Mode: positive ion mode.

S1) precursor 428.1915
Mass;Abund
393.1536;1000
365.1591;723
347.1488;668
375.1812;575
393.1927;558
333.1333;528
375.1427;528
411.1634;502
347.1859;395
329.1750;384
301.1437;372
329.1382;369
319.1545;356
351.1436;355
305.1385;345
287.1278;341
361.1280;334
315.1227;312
Likely formula C20H26O9 ([M+NH4]+, ion C20H30NO9+). Retention 6.1 min.

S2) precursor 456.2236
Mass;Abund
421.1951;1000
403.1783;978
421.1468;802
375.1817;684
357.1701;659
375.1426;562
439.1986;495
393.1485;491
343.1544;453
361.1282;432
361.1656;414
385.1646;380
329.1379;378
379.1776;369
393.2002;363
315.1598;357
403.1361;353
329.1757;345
Composition C22H34NO9+; not identified further. Retention 6.1 min.

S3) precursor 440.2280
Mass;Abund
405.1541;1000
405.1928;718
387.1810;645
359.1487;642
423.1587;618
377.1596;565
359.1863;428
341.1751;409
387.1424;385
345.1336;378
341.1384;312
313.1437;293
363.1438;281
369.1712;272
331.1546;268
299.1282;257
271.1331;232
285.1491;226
Likely formula C22H30O8 ([M+NH4]+, ion C22H34NO8+). Estimated probability 0.93. Retention 6.0 min.
Assigned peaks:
  313.1437 C19H21O4+
  331.1546 C19H23O5+
  341.1384 C20H21O5+
  341.1751 C21H25O4+
  345.1336 C19H21O6+
  359.1863 C21H27O5+
  369.1712 C22H25O5+
  377.1596 C20H25O7+
  387.1810 C22H27O6+
  405.1928 C22H29O7+

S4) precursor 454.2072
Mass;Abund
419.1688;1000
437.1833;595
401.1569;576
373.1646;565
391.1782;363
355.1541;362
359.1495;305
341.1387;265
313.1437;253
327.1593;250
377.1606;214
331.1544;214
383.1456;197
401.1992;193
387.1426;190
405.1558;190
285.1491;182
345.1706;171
Likely formula C22H28O9 ([M+NH4]+, ion C22H32NO9+). Class: Prenol lipids. Estimated probability 0.94. Retention 6.1 min.
Assigned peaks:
  285.1491 C18H21O3+
  313.1437 C19H21O4+
  327.1593 C20H23O4+
  331.1544 C19H23O5+
  341.1387 C20H21O5+
  345.1706 C20H25O5+
  355.1541 C21H23O5+
  359.1495 C20H23O6+
  377.1606 C20H25O7+
  405.1558 C21H25O8+
  437.1833 C22H29O9+

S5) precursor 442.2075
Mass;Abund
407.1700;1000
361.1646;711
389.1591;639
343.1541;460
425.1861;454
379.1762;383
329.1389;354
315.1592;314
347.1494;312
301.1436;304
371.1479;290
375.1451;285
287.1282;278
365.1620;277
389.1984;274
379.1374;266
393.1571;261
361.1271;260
Likely formula C21H28O9 ([M+NH4]+, ion C21H32NO9+). Retention 6.0 min.

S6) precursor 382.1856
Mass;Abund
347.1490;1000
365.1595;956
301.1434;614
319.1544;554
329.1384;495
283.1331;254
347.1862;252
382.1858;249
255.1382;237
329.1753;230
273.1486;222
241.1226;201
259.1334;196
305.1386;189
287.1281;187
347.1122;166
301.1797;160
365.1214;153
Likely formula C19H24O7 ([M+NH4]+, ion C19H28NO7+). Retention 5.9 min.

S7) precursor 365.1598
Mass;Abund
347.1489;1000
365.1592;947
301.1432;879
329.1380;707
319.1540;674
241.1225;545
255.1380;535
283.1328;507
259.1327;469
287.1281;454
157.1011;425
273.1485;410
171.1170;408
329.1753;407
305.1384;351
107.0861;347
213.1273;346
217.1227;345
Likely formula C19H24O7 ([M+H]+, ion C19H25O7+). Estimated probability 0.90. Retention 6.1 min.
Assigned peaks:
  107.0861 C8H11+
  157.1011 C12H13+
  171.1170 C13H15+
  213.1273 C15H17O+
  217.1227 C14H17O2+
  241.1225 C16H17O2+
  255.1380 C17H19O2+
  287.1281 C17H19O4+
  365.1592 precursor

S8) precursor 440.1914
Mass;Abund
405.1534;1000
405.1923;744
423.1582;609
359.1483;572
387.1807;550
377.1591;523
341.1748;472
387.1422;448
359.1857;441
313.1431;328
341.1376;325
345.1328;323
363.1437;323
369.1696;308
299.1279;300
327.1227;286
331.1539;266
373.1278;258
Composition C21H30NO9+; not identified further. A better scan would help confirm this. Retention 6.0 min.

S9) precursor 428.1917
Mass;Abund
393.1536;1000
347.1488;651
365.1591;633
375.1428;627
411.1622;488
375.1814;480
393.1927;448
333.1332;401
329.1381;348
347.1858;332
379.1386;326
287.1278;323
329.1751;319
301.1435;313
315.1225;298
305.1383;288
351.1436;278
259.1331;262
Likely formula C20H26O9 ([M+NH4]+, ion C20H30NO9+). Retention 6.0 min.

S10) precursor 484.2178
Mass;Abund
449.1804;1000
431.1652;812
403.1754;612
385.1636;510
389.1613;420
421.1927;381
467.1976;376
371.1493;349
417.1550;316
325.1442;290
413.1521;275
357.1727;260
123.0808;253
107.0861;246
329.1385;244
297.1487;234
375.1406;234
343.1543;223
Composition C23H34NO10+; not identified further. Estimated probability 0.95. Retention 6.1 min.
Assigned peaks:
  107.0861 C8H11+
  123.0808 C8H11O+
  325.1442 C20H21O4+
  343.1543 C20H23O5+
  371.1493 C21H23O6+
  389.1613 C21H25O7+
  403.1754 C22H27O7+
  417.1550 C22H25O8+

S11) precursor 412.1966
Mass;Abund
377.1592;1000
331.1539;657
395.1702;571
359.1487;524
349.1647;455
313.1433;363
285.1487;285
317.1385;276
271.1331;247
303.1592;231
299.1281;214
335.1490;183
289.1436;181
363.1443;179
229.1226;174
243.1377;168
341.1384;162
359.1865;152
Likely formula C20H26O8 ([M+NH4]+, ion C20H30NO8+). Estimated probability 0.95. Retention 6.1 min.
Assigned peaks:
  229.1226 C15H17O2+
  271.1331 C17H19O3+
  285.1487 C18H21O3+
  289.1436 C17H21O4+
  299.1281 C18H19O4+
  303.1592 C18H23O4+
  317.1385 C18H21O5+
  335.1490 C18H23O6+
  349.1647 C19H25O6+
  363.1443 C19H23O7+
  395.1702 C20H27O8+

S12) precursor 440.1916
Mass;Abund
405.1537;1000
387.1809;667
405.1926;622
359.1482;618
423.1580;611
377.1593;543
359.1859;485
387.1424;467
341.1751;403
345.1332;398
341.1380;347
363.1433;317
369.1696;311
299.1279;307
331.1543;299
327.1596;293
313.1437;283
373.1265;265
Composition C21H30NO9+; not identified further. A better scan would help confirm this. Retention 6.1 min.

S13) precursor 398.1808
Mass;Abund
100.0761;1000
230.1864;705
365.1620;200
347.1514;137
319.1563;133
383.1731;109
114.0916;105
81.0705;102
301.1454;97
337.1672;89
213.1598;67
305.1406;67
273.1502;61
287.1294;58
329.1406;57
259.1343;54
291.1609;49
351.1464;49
Composition C19H28NO8+; not identified further. A better scan would help confirm this. Estimated probability 0.92. Retention 5.9 min.
Assigned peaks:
  81.0705 C6H9+
  259.1343 C16H19O3+
  273.1502 C17H21O3+
  287.1294 C17H19O4+
  291.1609 C17H23O4+
  301.1454 C18H21O4+
  305.1406 C17H21O5+
  319.1563 C18H23O5+
  351.1464 C18H23O7+

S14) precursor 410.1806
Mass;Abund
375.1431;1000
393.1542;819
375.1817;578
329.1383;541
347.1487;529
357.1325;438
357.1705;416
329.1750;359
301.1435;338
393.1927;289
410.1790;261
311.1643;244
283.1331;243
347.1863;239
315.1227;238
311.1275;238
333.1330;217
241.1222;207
Likely formula C20H24O8 ([M+NH4]+, ion C20H28NO8+). Retention 6.0 min.

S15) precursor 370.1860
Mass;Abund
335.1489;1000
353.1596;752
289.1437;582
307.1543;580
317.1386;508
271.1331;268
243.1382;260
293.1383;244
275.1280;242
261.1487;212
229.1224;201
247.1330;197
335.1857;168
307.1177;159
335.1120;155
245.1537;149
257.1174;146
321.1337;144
Likely formula C18H24O7 ([M+NH4]+, ion C18H28NO7+). Estimated probability 0.98. Retention 6.0 min.
Assigned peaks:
  229.1224 C15H17O2+
  243.1382 C16H19O2+
  245.1537 C16H21O2+
  247.1330 C15H19O3+
  257.1174 C16H17O3+
  261.1487 C16H21O3+
  271.1331 C17H19O3+
  275.1280 C16H19O4+
  289.1437 C17H21O4+
  307.1177 C16H19O6+
  307.1543 C17H23O5+
  317.1386 C18H21O5+
  321.1337 C17H21O6+
  353.1596 C18H25O7+

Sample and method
MS platform: Q Exactive
Preparation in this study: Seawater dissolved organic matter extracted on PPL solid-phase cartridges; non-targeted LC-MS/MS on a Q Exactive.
Run type: pooled QC
Project: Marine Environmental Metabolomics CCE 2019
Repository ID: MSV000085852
